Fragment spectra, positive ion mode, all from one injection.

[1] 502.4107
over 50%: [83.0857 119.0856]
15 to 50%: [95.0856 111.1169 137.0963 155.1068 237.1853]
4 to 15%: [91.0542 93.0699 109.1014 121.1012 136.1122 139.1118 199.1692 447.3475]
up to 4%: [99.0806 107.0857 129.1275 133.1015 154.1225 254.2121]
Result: Best ion formula, uncertain: C28H56NO6+. This ion alone may not settle the call. Estimated probability 0.88. Elutes at 707 s.
Peak assignments: 83.0857: C6H11+; 91.0542: C7H7+; 93.0699: C7H9+; 95.0856: C7H11+; 109.1014: C8H13+; 111.1169: C8H15+; 119.0856: C9H11+; 121.1012: C9H13+; 136.1122: C9H14N+; 137.0963: C9H13O+; 139.1118: C9H15O+; 155.1068: C9H15O2+; 199.1692: C12H23O2+; 237.1853: C15H25O2+

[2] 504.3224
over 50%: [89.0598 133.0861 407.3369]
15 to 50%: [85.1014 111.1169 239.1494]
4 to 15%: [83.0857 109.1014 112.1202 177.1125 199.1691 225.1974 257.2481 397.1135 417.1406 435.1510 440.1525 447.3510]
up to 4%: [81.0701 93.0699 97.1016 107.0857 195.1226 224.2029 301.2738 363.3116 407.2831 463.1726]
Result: [M+NH4]+ of C22H46O9S; probably C12-alkyl-5-ethoxy-sulfate, CCCCCCCCCCCCOCCOCCOCCOCCOCCOS(=O)(=O)O or a near isomer. Likely class: Organic sulfuric acids and derivatives. Estimated probability 0.72. Elutes at 709 s.
Possible structures for C22H46O9S [M+NH4]+ (probability): 0.72 C12-alkyl-5-ethoxy-sulfate, CCCCCCCCCCCCOCCOCCOCCOCCOCCOS(=O)(=O)O; 0.28 other
Peak assignments: 83.0857: C6H11+; 85.1014: C6H13+; 89.0598: C4H9O2+; 109.1014: C8H13+; 111.1169: C8H15+; 199.1691: C12H23O2+; 239.1494: C10H23O6+; 257.2481: C16H33O2+; 407.3369: C22H47O6+ (loss of H3NO3S)

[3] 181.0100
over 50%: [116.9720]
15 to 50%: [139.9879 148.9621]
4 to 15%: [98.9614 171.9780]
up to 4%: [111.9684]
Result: Reads as inorganic or metal-containing ion. Estimated probability 0.80. Elutes at 710 s.

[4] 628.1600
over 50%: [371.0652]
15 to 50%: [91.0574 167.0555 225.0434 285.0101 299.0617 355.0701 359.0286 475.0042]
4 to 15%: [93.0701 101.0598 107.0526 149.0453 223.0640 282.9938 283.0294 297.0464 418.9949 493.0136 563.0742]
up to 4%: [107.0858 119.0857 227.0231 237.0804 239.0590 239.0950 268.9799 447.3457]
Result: Reads as siloxane background ion. Estimated probability 0.95. Elutes at 710 s.

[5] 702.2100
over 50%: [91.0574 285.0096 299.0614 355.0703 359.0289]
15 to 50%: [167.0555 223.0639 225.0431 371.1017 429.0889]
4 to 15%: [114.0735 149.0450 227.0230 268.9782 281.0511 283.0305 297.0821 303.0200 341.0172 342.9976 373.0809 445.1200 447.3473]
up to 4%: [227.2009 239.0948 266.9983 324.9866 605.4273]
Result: Reads as siloxane background ion. Estimated probability 0.95. Elutes at 720 s.

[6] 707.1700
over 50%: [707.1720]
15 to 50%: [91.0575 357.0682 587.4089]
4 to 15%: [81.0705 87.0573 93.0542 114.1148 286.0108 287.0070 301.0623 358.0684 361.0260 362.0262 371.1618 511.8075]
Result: Low-mass fragments fit 93.0542 C3H9O3+, 81.0705 C6H9+. Elutes at 720 s.

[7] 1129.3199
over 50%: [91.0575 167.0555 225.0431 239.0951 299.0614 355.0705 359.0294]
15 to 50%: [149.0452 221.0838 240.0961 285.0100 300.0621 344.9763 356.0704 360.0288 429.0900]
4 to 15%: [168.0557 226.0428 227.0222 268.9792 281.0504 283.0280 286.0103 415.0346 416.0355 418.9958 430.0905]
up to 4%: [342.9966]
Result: Reads as siloxane background ion. Estimated probability 0.95. Elutes at 724 s.

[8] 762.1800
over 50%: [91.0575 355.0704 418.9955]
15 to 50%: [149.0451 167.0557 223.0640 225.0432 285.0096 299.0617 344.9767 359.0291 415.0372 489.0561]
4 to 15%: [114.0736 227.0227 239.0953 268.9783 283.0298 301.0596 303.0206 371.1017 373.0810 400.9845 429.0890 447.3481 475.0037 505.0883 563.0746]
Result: Reads as siloxane background ion. Estimated probability 0.95. Elutes at 724 s.

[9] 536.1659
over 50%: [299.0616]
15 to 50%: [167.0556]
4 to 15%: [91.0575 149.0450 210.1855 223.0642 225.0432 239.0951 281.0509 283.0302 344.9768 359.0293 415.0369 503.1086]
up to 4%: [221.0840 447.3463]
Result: Reads as siloxane background ion. Estimated probability 0.95. Elutes at 725 s.

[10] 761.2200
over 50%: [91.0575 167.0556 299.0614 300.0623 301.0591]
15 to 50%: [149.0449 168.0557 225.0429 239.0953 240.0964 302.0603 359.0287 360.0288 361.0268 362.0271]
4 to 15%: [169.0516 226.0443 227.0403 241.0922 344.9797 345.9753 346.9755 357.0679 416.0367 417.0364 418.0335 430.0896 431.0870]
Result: Low-mass fragments fit 168.0557 C10H6N3+, 149.0449 C5H9O5+. Elutes at 726 s.

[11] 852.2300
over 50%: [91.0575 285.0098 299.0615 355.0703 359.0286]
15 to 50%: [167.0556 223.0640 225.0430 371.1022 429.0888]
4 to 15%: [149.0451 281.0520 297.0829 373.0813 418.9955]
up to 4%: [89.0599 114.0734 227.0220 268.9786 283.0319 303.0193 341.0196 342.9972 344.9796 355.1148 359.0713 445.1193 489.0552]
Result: Reads as siloxane background ion. Estimated probability 0.95. Elutes at 727 s.

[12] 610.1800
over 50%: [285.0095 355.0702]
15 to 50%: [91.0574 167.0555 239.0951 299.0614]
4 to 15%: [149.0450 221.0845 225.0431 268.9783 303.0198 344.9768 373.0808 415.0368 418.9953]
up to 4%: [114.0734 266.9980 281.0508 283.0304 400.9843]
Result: Reads as siloxane background ion. Estimated probability 0.95. Elutes at 729 s.

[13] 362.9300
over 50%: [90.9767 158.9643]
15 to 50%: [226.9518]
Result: Reads as salt cluster ion (C2H9O10SNa6+). Estimated probability 0.97. Elutes at 731 s.

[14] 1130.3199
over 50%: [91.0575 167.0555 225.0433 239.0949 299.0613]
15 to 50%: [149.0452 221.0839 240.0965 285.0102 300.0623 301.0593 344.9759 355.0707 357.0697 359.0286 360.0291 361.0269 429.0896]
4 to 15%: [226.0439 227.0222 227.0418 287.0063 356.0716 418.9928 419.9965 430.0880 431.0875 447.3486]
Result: Reads as siloxane background ion. Estimated probability 0.95. Elutes at 731 s.

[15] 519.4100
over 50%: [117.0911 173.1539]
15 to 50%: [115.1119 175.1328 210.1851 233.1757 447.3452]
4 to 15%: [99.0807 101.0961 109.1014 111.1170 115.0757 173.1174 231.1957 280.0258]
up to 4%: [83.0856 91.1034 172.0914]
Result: Low-mass fragments fit 173.1539 C10H21O2+, 173.1174 C9H17O3+, 117.0911 C6H13O2+, 115.1119 C7H15O+, 115.0757 C6H11O2+, 111.1170 C8H15+, 109.1014 C8H13+, 101.0961 C6H13O+. Elutes at 731 s.

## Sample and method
Source given for the study: environmental samples
MS platform: Q Exactive
Material: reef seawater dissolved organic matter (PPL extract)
Setting: coral reef, Moorea
Extract: solid-phase extraction (PPL)
Title: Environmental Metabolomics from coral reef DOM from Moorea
